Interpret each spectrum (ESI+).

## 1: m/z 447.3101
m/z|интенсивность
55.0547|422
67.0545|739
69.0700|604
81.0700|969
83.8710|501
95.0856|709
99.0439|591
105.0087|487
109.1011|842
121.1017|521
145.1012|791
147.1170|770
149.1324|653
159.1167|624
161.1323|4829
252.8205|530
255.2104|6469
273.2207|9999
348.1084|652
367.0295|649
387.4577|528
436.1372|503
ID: Likely formula C27H42O5 ([M+H]+, ion C27H43O5+). Eluted at 6.3 min.
Annotated peaks: 273.2207 = C19H29O+; 255.2104 = C19H27+; 161.1323 = C12H17+; 159.1167 = C12H15+; 149.1324 = C11H17+; 147.1170 = C11H15+; 145.1012 = C11H13+; 121.1017 = C9H13+; 109.1011 = C8H13+; 99.0439 = C5H7O2+; 95.0856 = C7H11+; 81.0700 = C6H9+; 69.0700 = C5H9+; 67.0545 = C5H7+; 55.0547 = C4H7+
Candidates for C27H42O5 [M+H]+, with the chance of each: CC1COC2(OC3CC4C5CCC6CC(O)CCC6(C)C5CCC4(C)C3C2C)C(O)C1=O (0.21); CC1C2C(CC3C4CCC5CC(O)CCC5(C)C4CCC32C)OC12CCC(C(=O)O)CO2 (in silico) (0.09); none of these (0.70)

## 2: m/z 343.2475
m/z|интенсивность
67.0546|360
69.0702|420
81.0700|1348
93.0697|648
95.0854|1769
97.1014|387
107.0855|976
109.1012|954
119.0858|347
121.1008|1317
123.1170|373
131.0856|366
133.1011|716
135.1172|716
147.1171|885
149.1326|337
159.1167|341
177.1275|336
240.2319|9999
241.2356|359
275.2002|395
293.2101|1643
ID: Likely formula C19H34O5 ([M+H]+, ion C19H35O5+). Eluted at 5.0 min.

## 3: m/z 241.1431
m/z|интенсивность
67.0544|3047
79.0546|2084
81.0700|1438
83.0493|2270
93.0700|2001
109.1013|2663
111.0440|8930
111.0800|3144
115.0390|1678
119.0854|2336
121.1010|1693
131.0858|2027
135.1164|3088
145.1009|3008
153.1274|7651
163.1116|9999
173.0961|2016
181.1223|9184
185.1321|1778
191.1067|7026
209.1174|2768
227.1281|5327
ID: Likely formula C13H20O4 ([M+H]+, ion C13H21O4+). Eluted at 5.1 min.
Annotated peaks: 227.1281 = C12H19O4+; 209.1174 = C12H17O3+; 191.1067 = C12H15O2+; 181.1223 = C11H17O2+; 173.0961 = C12H13O+; 163.1116 = C11H15O+; 153.1274 = C10H17O+; 145.1009 = C11H13+; 135.1164 = C10H15+; 131.0858 = C10H11+; 121.1010 = C9H13+; 119.0854 = C9H11+; 115.0390 = C5H7O3+; 111.0800 = C7H11O+; 111.0440 = C6H7O2+; 109.1013 = C8H13+; 93.0700 = C7H9+; 83.0493 = C5H7O+; 81.0700 = C6H9+; 79.0546 = C6H7+; 67.0544 = C5H7+
Candidates for C13H20O4 [M+H]+, with the chance of each: methyl 7-(3-hydroxy-5-oxocyclopenten-1-yl)heptanoate, COC(=O)CCCCCCC1=CC(O)CC1=O (0.09); methyl 7-(2,5-dioxocyclopentyl)heptanoate, COC(=O)CCCCCCC1C(=O)CCC1=O (0.09); methyl 7-(2-methyl-5-oxo-2H-furan-4-yl)heptanoate, COC(=O)CCCCCCC1=CC(C)OC1=O (0.04); methyl 7-(4-hydroxy-5-oxocyclopenten-1-yl)heptanoate, COC(=O)CCCCCCC1=CCC(O)C1=O (0.04); none of these (0.74)

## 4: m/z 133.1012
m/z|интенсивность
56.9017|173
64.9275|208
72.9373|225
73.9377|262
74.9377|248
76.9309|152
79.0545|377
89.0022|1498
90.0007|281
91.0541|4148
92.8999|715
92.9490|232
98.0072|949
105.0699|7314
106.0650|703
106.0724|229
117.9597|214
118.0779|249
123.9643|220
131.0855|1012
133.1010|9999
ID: Likely formula C10H14O ([M+H-H2O]+, ion C10H13+). This scan alone may not settle the call. Eluted at 5.9 min.
Annotated peaks: 133.1010 = precursor; 105.0699 = C8H9+; 91.0541 = C7H7+; 79.0545 = C6H7+
Candidates for C10H14O [M+H-H2O]+, with the chance of each: 4-tert-Butylphenol, CC(C)(C)c1ccc(O)cc1 (0.12); p-Cymen-8-ol, Cc1ccc(C(C)(C)O)cc1 (0.04); Cuminyl alcohol, CC(C)c1ccc(CO)cc1 (0.03); none of these (0.81)

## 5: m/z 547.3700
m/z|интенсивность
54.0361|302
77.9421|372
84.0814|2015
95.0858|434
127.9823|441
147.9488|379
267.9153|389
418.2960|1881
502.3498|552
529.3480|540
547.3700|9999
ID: Mass differences fit CH3NO to 502.3498. By mass alone: 95.0858 C7H11+, 84.0814 C5H10N+. Often a marker: 84.0814 (lysine or pipecolate immonium); isomers are possible. Eluted at 4.5 min.

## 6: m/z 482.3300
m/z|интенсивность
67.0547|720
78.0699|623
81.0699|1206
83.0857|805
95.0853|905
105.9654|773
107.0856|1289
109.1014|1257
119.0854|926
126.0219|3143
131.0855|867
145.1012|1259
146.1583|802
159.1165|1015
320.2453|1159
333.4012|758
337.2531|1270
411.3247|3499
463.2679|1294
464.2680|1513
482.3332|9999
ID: By mass alone: 159.1165 C12H15+, 145.1012 C11H13+, 131.0855 C10H11+, 119.0854 C9H11+, 109.1014 C8H13+, 107.0856 C8H11+, 95.0853 C7H11+, 83.0857 C6H11+, 81.0699 C6H9+, 67.0547 C5H7+. Eluted at 6.0 min.

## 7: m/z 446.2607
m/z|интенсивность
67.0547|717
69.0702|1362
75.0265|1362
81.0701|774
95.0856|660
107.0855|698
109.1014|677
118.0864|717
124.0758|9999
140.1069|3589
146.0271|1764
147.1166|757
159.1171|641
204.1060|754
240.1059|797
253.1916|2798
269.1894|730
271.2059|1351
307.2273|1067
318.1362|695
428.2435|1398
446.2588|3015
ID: By mass alone: 159.1171 C12H15+, 147.1166 C11H15+, 140.1069 C8H14NO+, 124.0758 C7H10NO+, 118.0864 C5H12NO2+, 109.1014 C8H13+, 107.0855 C8H11+, 95.0856 C7H11+, 81.0701 C6H9+, 69.0702 C5H9+, 67.0547 C5H7+. Eluted at 4.7 min.

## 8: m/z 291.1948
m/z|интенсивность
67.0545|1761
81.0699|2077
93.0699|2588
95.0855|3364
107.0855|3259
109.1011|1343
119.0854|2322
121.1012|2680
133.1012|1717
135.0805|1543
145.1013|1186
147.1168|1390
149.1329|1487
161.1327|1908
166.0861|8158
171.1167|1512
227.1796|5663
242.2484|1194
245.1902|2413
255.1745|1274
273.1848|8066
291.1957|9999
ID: Likely formula C18H26O3 ([M+H]+, ion C18H27O3+). Eluted at 5.1 min.
Annotated peaks: 291.1957 = precursor; 273.1848 = C18H25O2+; 255.1745 = C18H23O+; 245.1902 = C17H25O+; 227.1796 = C17H23+; 171.1167 = C13H15+; 161.1327 = C12H17+; 149.1329 = C11H17+; 147.1168 = C11H15+; 145.1013 = C11H13+; 135.0805 = C9H11O+; 133.1012 = C10H13+; 121.1012 = C9H13+; 119.0854 = C9H11+; 109.1011 = C8H13+; 107.0855 = C8H11+; 95.0855 = C7H11+; 93.0699 = C7H9+; 81.0699 = C6H9+; 67.0545 = C5H7+

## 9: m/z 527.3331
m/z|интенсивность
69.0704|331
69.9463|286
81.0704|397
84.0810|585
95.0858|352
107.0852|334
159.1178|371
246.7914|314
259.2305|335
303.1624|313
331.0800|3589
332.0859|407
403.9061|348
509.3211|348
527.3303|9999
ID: By mass alone: 107.0852 C8H11+, 95.0858 C7H11+, 84.0810 C5H10N+, 81.0704 C6H9+, 69.0704 C5H9+. Often a marker: 84.0810 (lysine or pipecolate immonium); isomers are possible. Eluted at 4.5 min.

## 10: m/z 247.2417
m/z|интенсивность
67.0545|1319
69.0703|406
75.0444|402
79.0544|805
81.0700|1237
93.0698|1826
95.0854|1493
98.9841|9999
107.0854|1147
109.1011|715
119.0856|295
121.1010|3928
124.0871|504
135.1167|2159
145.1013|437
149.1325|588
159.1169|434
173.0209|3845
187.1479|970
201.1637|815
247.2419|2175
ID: The ion is C18H31+. Eluted at 6.4 min.

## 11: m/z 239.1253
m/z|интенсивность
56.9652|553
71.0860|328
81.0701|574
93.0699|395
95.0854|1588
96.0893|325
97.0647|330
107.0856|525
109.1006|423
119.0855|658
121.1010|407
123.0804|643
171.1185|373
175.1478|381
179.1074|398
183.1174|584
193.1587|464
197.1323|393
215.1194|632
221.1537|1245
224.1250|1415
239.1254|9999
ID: Best ion formula, uncertain: C11H20NaO4+. The call may need more than this one scan. Eluted at 4.6 min.
Annotated peaks: 239.1254 = precursor; 179.1074 = C11H15O2+; 123.0804 = C8H11O+; 121.1010 = C9H13+; 119.0855 = C9H11+; 109.1006 = C8H13+; 107.0856 = C8H11+; 97.0647 = C6H9O+; 95.0854 = C7H11+; 93.0699 = C7H9+; 81.0701 = C6H9+; 71.0860 = C5H11+

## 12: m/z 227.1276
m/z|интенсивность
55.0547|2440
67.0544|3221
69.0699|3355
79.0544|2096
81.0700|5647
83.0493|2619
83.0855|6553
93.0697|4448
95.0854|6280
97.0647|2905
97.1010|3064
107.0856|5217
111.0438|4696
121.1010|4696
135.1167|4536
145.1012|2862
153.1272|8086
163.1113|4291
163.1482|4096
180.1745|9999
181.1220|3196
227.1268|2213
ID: Likely formula C12H18O4 ([M+H]+, ion C12H19O4+). Eluted at 4.3 min.
Annotated peaks: 227.1268 = precursor; 181.1220 = C11H17O2+; 163.1113 = C11H15O+; 153.1272 = C10H17O+; 145.1012 = C11H13+; 135.1167 = C10H15+; 121.1010 = C9H13+; 111.0438 = C6H7O2+; 107.0856 = C8H11+; 97.1010 = C7H13+; 97.0647 = C6H9O+; 95.0854 = C7H11+; 93.0697 = C7H9+; 83.0855 = C6H11+; 83.0493 = C5H7O+; 81.0700 = C6H9+; 79.0544 = C6H7+; 69.0699 = C5H9+; 67.0544 = C5H7+; 55.0547 = C4H7+

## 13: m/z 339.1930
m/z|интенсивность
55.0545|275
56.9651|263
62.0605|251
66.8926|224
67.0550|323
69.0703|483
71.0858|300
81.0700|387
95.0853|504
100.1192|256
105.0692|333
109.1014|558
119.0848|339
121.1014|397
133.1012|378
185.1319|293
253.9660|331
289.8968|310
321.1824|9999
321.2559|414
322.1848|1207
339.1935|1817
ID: [M+Na]+ of C20H28O3; best candidate, uncertain: CC(C)(O)c1ccc2c(c1)CCC1C(C)(C(=O)O)CCCC21C. Eluted at 5.9 min.
Annotated peaks: 339.1935 = precursor; 321.1824 = C20H26NaO2+; 109.1014 = C8H13+; 95.0853 = C7H11+; 69.0703 = C5H9+
Candidates for C20H28O3 [M+Na]+, with the chance of each: CC(C)(O)c1ccc2c(c1)CCC1C(C)(C(=O)O)CCCC21C (0.51); CC(C)c1ccc2c(c1)C(O)CC1C(C)(C(=O)O)CCCC21C (0.10); CC(C)c1ccc2c(c1)CCC1C(C)(C(=O)O)CC(O)CC21C (0.03); none of these (0.36)

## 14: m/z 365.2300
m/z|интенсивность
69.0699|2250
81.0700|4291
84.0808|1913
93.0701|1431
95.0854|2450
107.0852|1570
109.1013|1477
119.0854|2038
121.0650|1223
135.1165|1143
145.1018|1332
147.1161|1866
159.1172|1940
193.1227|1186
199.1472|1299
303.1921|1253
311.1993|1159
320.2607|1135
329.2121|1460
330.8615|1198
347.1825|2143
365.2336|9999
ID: Mass differences fit 3 H2O to 311.1993. By mass alone: 159.1172 C12H15+, 147.1161 C11H15+, 135.1165 C10H15+, 121.0650 C8H9O+, 119.0854 C9H11+, 109.1013 C8H13+, 107.0852 C8H11+, 95.0854 C7H11+, 93.0701 C7H9+, 84.0808 C5H10N+, 81.0700 C6H9+, 69.0699 C5H9+. Often a marker: 84.0808 (lysine or pipecolate immonium); isomers are possible. Eluted at 4.4 min.

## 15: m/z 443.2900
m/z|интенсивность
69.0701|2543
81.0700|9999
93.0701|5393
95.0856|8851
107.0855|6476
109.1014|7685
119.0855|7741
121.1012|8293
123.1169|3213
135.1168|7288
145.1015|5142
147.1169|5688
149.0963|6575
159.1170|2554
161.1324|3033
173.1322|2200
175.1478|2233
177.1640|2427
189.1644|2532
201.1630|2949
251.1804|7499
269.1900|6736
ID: Candidate ion formulas, none certain: C26H39N2O4+ (94% of fragment height). If right, neutral C26H38N2O4, [M+H]+. If C26H39N2O4+: fragment formulas: 269.1900 C19H25O+, 201.1630 C15H21+, 189.1644 C14H21+, 177.1640 C13H21+, 175.1478 C13H19+, 173.1322 C13H17+, 161.1324 C12H17+, 159.1170 C12H15+, 149.0963 C10H13O+, 147.1169 C11H15+, 145.1015 C11H13+, 135.1168 C10H15+, 123.1169 C9H15+, 121.1012 C9H13+, 119.0855 C9H11+, 109.1014 C8H13+, 107.0855 C8H11+, 95.0856 C7H11+, 93.0701 C7H9+, 81.0700 C6H9+, 69.0701 C5H9+. Eluted at 5.1 min.

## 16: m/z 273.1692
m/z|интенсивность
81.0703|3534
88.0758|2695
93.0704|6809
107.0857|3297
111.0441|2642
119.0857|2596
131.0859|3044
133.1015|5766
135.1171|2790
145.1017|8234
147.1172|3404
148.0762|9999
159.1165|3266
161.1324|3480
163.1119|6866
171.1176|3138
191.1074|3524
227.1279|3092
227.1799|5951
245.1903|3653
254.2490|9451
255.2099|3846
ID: Mass differences fit C2H6O to 227.1279. By mass alone: 147.1172 C11H15+, 145.1017 C11H13+, 135.1171 C10H15+, 133.1015 C10H13+, 131.0859 C10H11+, 119.0857 C9H11+, 111.0441 C6H7O2+, 107.0857 C8H11+, 93.0704 C7H9+, 88.0758 C4H10NO+, 81.0703 C6H9+. Eluted at 5.1 min.

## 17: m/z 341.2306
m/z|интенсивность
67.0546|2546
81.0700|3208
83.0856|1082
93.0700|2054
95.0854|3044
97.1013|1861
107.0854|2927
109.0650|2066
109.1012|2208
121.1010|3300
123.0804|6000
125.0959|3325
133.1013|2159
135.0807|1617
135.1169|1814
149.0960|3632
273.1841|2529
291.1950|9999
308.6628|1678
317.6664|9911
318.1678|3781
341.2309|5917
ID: Best ion formula, uncertain: C19H33O5+. This ion alone may not settle the call. Eluted at 4.4 min.
Annotated peaks: 341.2309 = precursor; 291.1950 = C18H27O3+; 273.1841 = C18H25O2+; 149.0960 = C10H13O+; 135.1169 = C10H15+; 135.0807 = C9H11O+; 133.1013 = C10H13+; 125.0959 = C8H13O+; 123.0804 = C8H11O+; 121.1010 = C9H13+; 109.1012 = C8H13+; 109.0650 = C7H9O+; 107.0854 = C8H11+; 97.1013 = C7H13+; 95.0854 = C7H11+; 93.0700 = C7H9+; 83.0856 = C6H11+; 81.0700 = C6H9+; 67.0546 = C5H7+

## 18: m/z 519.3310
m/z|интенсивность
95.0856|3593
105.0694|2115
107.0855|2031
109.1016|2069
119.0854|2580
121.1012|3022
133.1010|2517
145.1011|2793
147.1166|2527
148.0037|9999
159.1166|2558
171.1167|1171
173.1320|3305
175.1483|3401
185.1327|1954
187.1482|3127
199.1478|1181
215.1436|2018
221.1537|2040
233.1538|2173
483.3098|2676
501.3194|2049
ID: Mass differences fit H2O to 501.3194, 2 H2O to 483.3098. By mass alone: 173.1320 C13H17+, 171.1167 C13H15+, 159.1166 C12H15+, 147.1166 C11H15+, 145.1011 C11H13+, 133.1010 C10H13+, 121.1012 C9H13+, 119.0854 C9H11+, 109.1016 C8H13+, 107.0855 C8H11+, 105.0694 C8H9+, 95.0856 C7H11+. Eluted at 4.4 min.

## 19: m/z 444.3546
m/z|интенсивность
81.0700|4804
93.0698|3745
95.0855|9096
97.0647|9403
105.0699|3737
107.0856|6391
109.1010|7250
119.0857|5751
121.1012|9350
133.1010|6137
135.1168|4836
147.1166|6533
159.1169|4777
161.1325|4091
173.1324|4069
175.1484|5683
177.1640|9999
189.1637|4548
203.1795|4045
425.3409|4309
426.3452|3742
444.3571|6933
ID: The ion is C29H47O3+. What was isolated is the M+1 isotope of that ion. Eluted at 5.8 min.

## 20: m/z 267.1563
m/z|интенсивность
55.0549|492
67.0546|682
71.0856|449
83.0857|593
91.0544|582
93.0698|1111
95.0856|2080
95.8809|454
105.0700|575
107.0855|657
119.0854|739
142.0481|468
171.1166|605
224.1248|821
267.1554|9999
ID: Best ion formula, uncertain: C13H24NaO4+. This ion alone may not settle the call. Eluted at 5.5 min.
Annotated peaks: 267.1554 = precursor; 171.1166 = C13H15+; 119.0854 = C9H11+; 107.0855 = C8H11+; 105.0700 = C8H9+; 95.0856 = C7H11+; 93.0698 = C7H9+; 91.0544 = C7H7+; 83.0857 = C6H11+; 71.0856 = C5H11+; 67.0546 = C5H7+; 55.0549 = C4H7+

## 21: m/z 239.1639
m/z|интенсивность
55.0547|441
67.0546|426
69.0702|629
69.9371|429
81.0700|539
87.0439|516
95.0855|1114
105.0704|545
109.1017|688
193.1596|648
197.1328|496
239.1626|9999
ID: [M+H]+ of C14H22O3; best candidate, uncertain: geranyl acetoacetate, CC(=O)CC(=O)OCC=C(C)CCC=C(C)C. Eluted at 6.1 min.
Annotated peaks: 239.1626 = precursor; 109.1017 = C8H13+; 105.0704 = C8H9+; 95.0855 = C7H11+; 87.0439 = C4H7O2+; 81.0700 = C6H9+; 69.0702 = C5H9+; 67.0546 = C5H7+; 55.0547 = C4H7+
Candidates for C14H22O3 [M+H]+, with the chance of each: geranyl acetoacetate, CC(=O)CC(=O)OCC=C(C)CCC=C(C)C (0.51); none of these (0.49)

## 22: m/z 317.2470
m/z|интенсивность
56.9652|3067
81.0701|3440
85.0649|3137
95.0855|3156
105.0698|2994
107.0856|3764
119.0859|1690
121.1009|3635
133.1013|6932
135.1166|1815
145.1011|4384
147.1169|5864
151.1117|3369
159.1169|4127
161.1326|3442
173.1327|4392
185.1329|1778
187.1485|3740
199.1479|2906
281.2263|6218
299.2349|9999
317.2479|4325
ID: Likely formula C21H32O2 ([M+H]+, ion C21H33O2+). Likely class: Steroids and steroid derivatives. Eluted at 4.8 min.
Annotated peaks: 317.2479 = precursor; 281.2263 = C21H29+; 199.1479 = C15H19+; 187.1485 = C14H19+; 185.1329 = C14H17+; 173.1327 = C13H17+; 161.1326 = C12H17+; 159.1169 = C12H15+; 151.1117 = C10H15O+; 147.1169 = C11H15+; 145.1011 = C11H13+; 135.1166 = C10H15+; 133.1013 = C10H13+; 121.1009 = C9H13+; 119.0859 = C9H11+; 107.0856 = C8H11+; 105.0698 = C8H9+; 95.0855 = C7H11+; 85.0649 = C5H9O+; 81.0701 = C6H9+
Candidates for C21H32O2 [M+H]+, with the chance of each: CC(=O)C1CCC2C3=C(CCC12C)C1(C)CCC(O)CC1CC3 (0.29); none of these (0.71)

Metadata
Sample origin: Mus musculus
Instrument: Q Exactive
Study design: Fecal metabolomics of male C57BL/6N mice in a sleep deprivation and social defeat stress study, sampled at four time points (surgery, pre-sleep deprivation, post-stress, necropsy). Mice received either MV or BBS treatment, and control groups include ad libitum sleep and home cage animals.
Time: post stress
Method: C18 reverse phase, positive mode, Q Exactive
Latitude and longitude as deposited: 42.06 N, 87.67 W
Material: stool
Sleep: ad libitum
Strain: C57BL/6N
Treatment: BBS (control)
Extract: methanol-water (1:1)
Data set: ONR Primary - Stool
Keywords: sleep, GNPS, ONR, Stool, Metabolomics
